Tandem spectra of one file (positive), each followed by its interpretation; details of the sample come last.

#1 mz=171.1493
strong (>30%): 89.0709 [C3H9N2O+ (C6H10 lost)] 148.9770 171.1492 [C9H19N2O+ precursor]
medium (5-30%): 56.9651 57.0702 [C4H9+] 67.0544 [C5H7+] 69.0700 [C5H9+] 72.0445 [C3H6NO+ (C6H13N lost)] 83.0855 [C6H11+ (C3H8N2O lost)] 97.0076 109.1012 [C8H13+ (CH6N2O lost)] 125.0597 125.9611 130.0079 130.0499 130.9664 148.0185 153.0910
ID: Likely formula C9H18N2O ([M+H]+, ion C9H19N2O+). Retention 189 s.

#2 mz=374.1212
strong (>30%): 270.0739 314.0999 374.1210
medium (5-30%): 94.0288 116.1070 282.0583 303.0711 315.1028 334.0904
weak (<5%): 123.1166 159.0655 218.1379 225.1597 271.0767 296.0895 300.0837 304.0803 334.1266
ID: Mass differences fit C2H4O2 to 314.0999. Small ions: 159.0655 C7H11O4+, 116.1070 C6H14NO+, 94.0288 C5H4NO+. Formula candidates: C17H21NNaO7+ (80% of fragment height). Retention 189 s.

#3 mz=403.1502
strong (>30%): 106.0288 [C6H4NO+]
medium (5-30%): 78.0339 [C5H4N+] 124.0394 [C6H6NO2+] 263.1618 385.1395 [C20H21N2O6+ (H2O lost)]
weak (<5%): 96.0444 107.0320 125.0234 135.0554 147.0805 [C10H11O+] 161.0598 164.0344 180.0658 189.0913 203.0941 224.0916 [C11H14NO4+] 234.1125 256.0164
ID: Likely formula C20H22N2O7 ([M+H]+, ion C20H23N2O7+). This scan alone may not settle the call. Retention 189 s.

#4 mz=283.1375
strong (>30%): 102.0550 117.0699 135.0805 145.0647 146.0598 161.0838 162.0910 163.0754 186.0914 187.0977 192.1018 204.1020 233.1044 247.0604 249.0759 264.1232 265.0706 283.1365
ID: Small ions: 135.0805 C9H11O+, 117.0699 C9H9+, 102.0550 C4H8NO2+. Retention 190 s.

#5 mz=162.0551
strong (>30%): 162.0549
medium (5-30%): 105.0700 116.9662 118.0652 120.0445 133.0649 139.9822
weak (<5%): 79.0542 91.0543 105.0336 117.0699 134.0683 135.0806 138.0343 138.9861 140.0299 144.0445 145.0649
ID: Likely formula C9H7NO2 ([M+H]+, ion C9H8NO2+). Retention 190 s.

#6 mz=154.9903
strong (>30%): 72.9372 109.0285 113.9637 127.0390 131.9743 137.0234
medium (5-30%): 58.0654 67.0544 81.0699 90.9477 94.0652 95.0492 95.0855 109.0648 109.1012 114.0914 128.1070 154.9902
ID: Likely iron adduct ion: FeC4H7N2O+. Retention 191 s.

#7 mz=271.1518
strong (>30%): 165.0884 [C6H9N6+] 195.0990 [C7H11N6O+ (C3H8O2 lost)] 271.1523 [C10H19N6O3+ precursor]
medium (5-30%): 255.1254
weak (<5%): 81.0700 95.0856 109.1012 116.0708 123.1169 152.0531 166.0929 200.1072 212.1065 214.1227 227.1300 242.1544 253.0700 256.1285
ID: Best ion formula, uncertain: C10H19N6O3+. Another ion of the same compound would help confirm this. Retention 192 s.

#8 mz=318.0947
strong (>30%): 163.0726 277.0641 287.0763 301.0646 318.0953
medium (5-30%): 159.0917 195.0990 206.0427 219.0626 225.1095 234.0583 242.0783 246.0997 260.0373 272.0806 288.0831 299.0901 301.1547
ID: Likely formula C14H17NO6 ([M+Na]+, ion C14H17NNaO6+). Retention 193 s.

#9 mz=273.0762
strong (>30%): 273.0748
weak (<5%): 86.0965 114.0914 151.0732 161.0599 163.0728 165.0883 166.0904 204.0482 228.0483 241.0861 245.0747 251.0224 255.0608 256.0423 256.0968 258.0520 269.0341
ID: Small ions: 114.0914 C6H12NO+, 86.0965 C5H12N+. Commonly read as 86.0965 (leucine or isoleucine immonium), though other structures fit. Retention 193 s.

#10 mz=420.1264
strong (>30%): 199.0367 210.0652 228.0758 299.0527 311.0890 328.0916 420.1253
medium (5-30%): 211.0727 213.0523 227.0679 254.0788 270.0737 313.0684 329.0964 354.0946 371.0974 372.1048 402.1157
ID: Mass differences fit H2O to 402.1157. Formula candidates: C18H23NNaO9+ (91% of fragment height); C13H27NO12P+ (100% of fragment height); C15H27KNO10+ (94% of fragment height). Top candidate: [M+Na]+ of C18H23NO9. If C18H23NNaO9+: fragments: 402.1157 C18H21NNaO8+, 372.1048 C17H19NNaO7+, 313.0684 C15H14NaO6+, 311.0890 C16H16NaO5+, 299.0527 C14H12NaO6+, 270.0737 C13H13NNaO4+, 254.0788 C13H13NNaO3+, 227.0679 C12H12NaO3+, 213.0523 C11H10NaO3+, 211.0727 C12H12NaO2+, 199.0367 C10H8NaO3+. Retention 194 s.

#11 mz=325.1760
strong (>30%): 104.0707 [C4H10NO2+] 123.1169 [C9H15+] 161.0598 [C10H9O2+] 177.0548 [C10H9O3+] 183.0653 [C9H11O4+] 215.1429 [C15H19O+] 230.0813 [C13H12NO3+ (C3H13NO2 lost)] 243.1380 280.1179 [C14H18NO5+ (C2H7N lost)] 281.1005
medium (5-30%): 62.0603 [C2H8NO+] 81.0699 [C6H9+] 133.0650 [C9H9O+] 151.0750 [C9H11O2+] 178.0624 [C10H10O3+•] 202.1074 [C9H16NO4+] 216.1465 293.1714
ID: Best ion formula, uncertain: C16H25N2O5+. This scan alone may not settle the call. Retention 194 s.

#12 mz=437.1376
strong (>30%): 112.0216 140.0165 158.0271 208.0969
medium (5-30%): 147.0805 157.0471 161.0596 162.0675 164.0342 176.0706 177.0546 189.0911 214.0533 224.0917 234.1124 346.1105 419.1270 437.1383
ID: Mass differences fit H2O to 419.1270. Formula candidates: C20H25N2O7S+ (91% of fragment height). Top candidate: [M+H]+ of C20H24N2O7S. If C20H25N2O7S+: fragment formulas: 419.1270 C20H23N2O6S+, 346.1105 C18H20NO4S+, 234.1124 C13H16NO3+, 224.0917 C11H14NO4+, 214.0533 C9H12NO3S+, 208.0969 C11H14NO3+, 189.0911 C12H13O2+, 177.0546 C10H9O3+, 176.0706 C10H10NO2+, 164.0342 C8H6NO3+, 161.0596 C10H9O2+, 158.0271 C6H8NO2S+, 147.0805 C10H11O+, 140.0165 C6H6NOS+, 112.0216 C5H6NS+. Retention 195 s.

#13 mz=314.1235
strong (>30%): 149.0597 [C9H9O2+] 255.1380 269.0334 296.1129 [C14H18NO6+ (H2O lost)]
medium (5-30%): 161.0597 [C10H9O2+] 163.0745 [C10H11O2+] 177.0904 [C11H13O2+] 181.0860 [C10H13O3+] 211.1118 223.0964 [C12H15O4+ (C2H5NO3 lost)] 227.1429 237.1275 251.0224 273.0687 274.1046 [C12H18O7+•] 282.1337 287.0439 297.1165
ID: Best ion formula, uncertain: C14H20NO7+. Retention 195 s.

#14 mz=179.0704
strong (>30%): 120.0444 161.0597 [C10H9O2+ (H2O lost)] 179.0703 [C10H11O3+ precursor]
medium (5-30%): 56.9651 91.0543 [C7H7+ (C3H4O3 lost)] 95.0491 [C6H7O+ (C4H4O2 lost)] 105.0700 [C8H9+ (C2H2O3 lost)] 115.0542 [C9H7+ (CH2O2 + H2O lost)] 119.0492 [C8H7O+ (C2H4O2 lost)] 121.0648 [C8H9O+ (C2H2O2 lost)] 133.0649 [C9H9O+ (CH2O2 lost)] 135.0203 137.0598 [C8H9O2+ (C2H2O lost)] 138.0550 143.0492 [C10H7O+ (2 H2O lost)] 149.0597 [C9H9O2+ (CH2O lost)] 151.0754 [C9H11O2+ (CO lost)] 162.0547
ID: Likely formula C10H10O3 ([M+H]+, ion C10H11O3+). Retention 195 s.

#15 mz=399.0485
strong (>30%): 339.0272 [C13H14Cl2N2NaO3+ (C2H4O2 lost)] 399.0483 [C15H18Cl2N2NaO5+ precursor]
weak (<5%): 57.0703 [C4H9+] 81.0698 111.0442 147.0805 161.0594 199.0739 202.0868 208.0968 230.0810 [C13H12NO3+] 262.1072 [C14H16NO4+] 263.0580 292.0638 [C14H17Cl2NNa+] 299.1007 [C14H16N2NaO4+ (CH2Cl2O lost)] 299.1628 303.0285 [C10H14Cl2N2NaO3+ (C5H4O2 lost)] 340.0308
ID: Likely formula C15H18Cl2N2O5 ([M+Na]+, ion C15H18Cl2N2NaO5+). Another ion of the same compound would help confirm this. Retention 197 s.

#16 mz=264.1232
strong (>30%): 219.0653 [C12H11O4+ (C2H7N lost)] 247.0601 264.1232 [C14H18NO4+ precursor]
medium (5-30%): 95.0855 [C7H11+] 107.0492 [C7H7O+] 135.0795 [C9H11O+] 145.0648 [C10H9O+] 161.0598 [C10H9O2+] 163.0389 [C9H7O3+] 163.0751 [C10H11O2+] 177.0547 [C10H9O3+ (C4H9NO lost)] 190.0858 [C11H12NO2+ (C3H6O2 lost)] 191.0703 [C11H11O3+ (C3H7NO lost)] 201.0547 [C12H9O3+ (C2H9NO lost)] 204.0648 [C11H10NO3+ (C3H8O lost)] 218.0810 [C12H12NO3+ (C2H6O lost)] 233.1044 [C13H15NO3+•] 246.1120 [C14H16NO3+ (H2O lost)]
ID: Composition C14H18NO4+; not identified further. Retention 197 s.

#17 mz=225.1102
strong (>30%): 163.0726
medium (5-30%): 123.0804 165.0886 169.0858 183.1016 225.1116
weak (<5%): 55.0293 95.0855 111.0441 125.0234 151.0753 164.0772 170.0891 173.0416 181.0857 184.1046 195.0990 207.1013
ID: Mass differences fit C2H4O2 to 165.0886. Small ions: 123.0804 C8H11O+. Formula candidates: C10H18NaO4+ (76% of fragment height). Retention 199 s.

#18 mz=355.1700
strong (>30%): 293.1333 [C10H18N6NaO3+ (C2H6O2 lost)]
medium (5-30%): 217.0809 249.1071 [C8H14N6NaO2+] 263.1228 [C9H16N6NaO2+ (C3H8O3 lost)] 294.1361 325.1593 [C11H22N6NaO4+ (CH2O lost)] 355.1700 [C12H24N6NaO5+ precursor]
weak (<5%): 165.0885 185.0549 195.0993 261.1071
ID: Best ion formula, uncertain: C12H24N6NaO5+. Retention 199 s.
Structure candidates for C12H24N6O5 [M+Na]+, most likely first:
  COCN(COC)c1nc(NCO)nc(N(COC)COC)n1 (20%)
  COCNc1nc(N(CO)COC)nc(N(COC)COC)n1 (15%)
  something else (65%)

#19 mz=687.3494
strong (>30%): 293.1332 355.1699
medium (5-30%): 217.0809 [C7H10N6NaO+] 294.1357 325.1592
weak (<5%): 249.1068 261.1073 263.1227 326.1623 356.1725
ID: Likely formula C12H24N6O5 ([2M+Na]+, ion C24H48N12NaO10+). Another ion of the same compound would help confirm this. Retention 200 s.

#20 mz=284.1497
strong (>30%): 107.0871 147.0804 [C10H11O+] 154.0498 [C7H8NO3+] 188.0706 [C11H10NO2+ (C3H12O3 lost)] 193.0860 [C11H13O3+ (C3H9NO2 lost)] 202.0864 [C12H12NO2+ (C2H10O3 lost)] 216.1018 [C13H14NO2+ (CH8O3 lost)] 217.1095 [C13H15NO2+•] 248.1281 [C14H18NO3+ (2 H2O lost)] 266.1388 [C14H20NO4+ (H2O lost)]
medium (5-30%): 95.0871 119.0871 125.0473 [C6H7NO2+•] 138.0551 [C7H8NO2+] 175.0752 [C11H11O2+] 180.0654 [C9H10NO3+] 188.1069 [C12H14NO+ (C2H8O4 lost)] 194.0937 [C11H14O3+•]
ID: Best ion formula, uncertain: C14H22NO5+. Retention 200 s.

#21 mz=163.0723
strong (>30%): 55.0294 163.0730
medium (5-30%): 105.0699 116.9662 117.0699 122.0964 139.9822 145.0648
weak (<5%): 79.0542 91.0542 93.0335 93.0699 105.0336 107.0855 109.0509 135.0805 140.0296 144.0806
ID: Small ions: 109.0509 C4H5N4+, 107.0855 C8H11+, 93.0699 C7H9+, 93.0335 C6H5O+, 91.0542 C7H7+, 79.0542 C6H7+, 55.0294 C2H3N2+. Retention 201 s.

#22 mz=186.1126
strong (>30%): 57.0702 [C4H9+] 81.0699 [C6H9+] 85.0284 [C4H5O2+] 102.0550 [C4H8NO2+ (C5H8O lost)] 102.0914 [C5H12NO+ (C4H4O2 lost)] 121.1012 167.1069
medium (5-30%): 67.0544 [C5H7+] 79.0543 [C6H7+] 85.0648 [C5H9O+] 93.0699 [C7H9+ (C2H7NO3 lost)] 95.0855 [C7H11+ (C2H5NO3 lost)] 122.1045 123.0804 [C8H11O+ (CH5NO2 lost)] 123.1168 149.0961 159.0803 168.1110
ID: Likely formula C9H15NO3 ([M+H]+, ion C9H16NO3+). Retention 201 s.
Structure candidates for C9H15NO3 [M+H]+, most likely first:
  CC(=O)CC(=O)NC(=O)CC(C)C (in silico) (7%)
  2-methyl-N-(3-oxobutanoyl)butanamide, CCC(C)C(=O)NC(=O)CC(C)=O (6%)
  N-(3-oxobutanoyl)pentanamide, CCCCC(=O)NC(=O)CC(C)=O (4%)
  something else (83%)

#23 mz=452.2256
strong (>30%): 84.0808 [C5H10N+] 298.2012 [C16H28NO4+] 452.2254 [C21H35NNaO8+ precursor]
medium (5-30%): 123.1168 [C9H15+] 166.1590 [C11H20N+] 299.2045
weak (<5%): 81.0699 85.0840 110.0964 115.0388 133.0496 167.1625 242.1382 255.1592 320.1825 337.1595 405.0742
ID: [M+Na]+ of C21H35NO8; best candidate, uncertain: COC(=O)CCC(=O)OCCN1C(C)(C)CC(OC(=O)CCC(=O)OC)CC1(C)C. Retention 202 s.
Structure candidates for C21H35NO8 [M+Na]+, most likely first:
  COC(=O)CCC(=O)OCCN1C(C)(C)CC(OC(=O)CCC(=O)OC)CC1(C)C (52%)
  something else (48%)

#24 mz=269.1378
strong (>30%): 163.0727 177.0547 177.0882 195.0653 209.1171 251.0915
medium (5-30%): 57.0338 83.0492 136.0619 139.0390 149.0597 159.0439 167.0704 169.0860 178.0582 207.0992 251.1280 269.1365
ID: Composition C14H21O5+; not identified further. This scan alone may not settle the call. Some main peaks are unassigned, so the spectrum may be mixed. Retention 204 s.

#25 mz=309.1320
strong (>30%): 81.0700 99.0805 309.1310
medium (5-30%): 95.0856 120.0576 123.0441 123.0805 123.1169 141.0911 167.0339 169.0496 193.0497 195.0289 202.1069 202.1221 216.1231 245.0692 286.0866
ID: Formula candidates: C16H21O6+ (74% of fragment height). Top candidate: [M+H]+ of C16H20O6. If C16H21O6+: fragments: 195.0289 C9H7O5+, 193.0497 C10H9O4+, 169.0496 C8H9O4+, 167.0339 C8H7O4+, 141.0911 C8H13O2+, 123.1169 C9H15+, 123.0805 C8H11O+, 123.0441 C7H7O2+, 99.0805 C6H11O+, 95.0856 C7H11+, 81.0700 C6H9+. Retention 204 s.

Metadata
Species: Alternaria
MS platform: Q Exactive
Study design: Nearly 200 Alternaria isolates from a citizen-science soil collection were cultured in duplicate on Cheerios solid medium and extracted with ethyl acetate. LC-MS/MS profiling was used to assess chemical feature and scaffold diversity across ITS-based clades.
This injection: material: fungal culture extract; method: C18 reverse phase, positive ESI, Q Exactive; time: 3 weeks; extract: ethyl acetate
Dataset: Chemical and Genetic Fungal Diversity
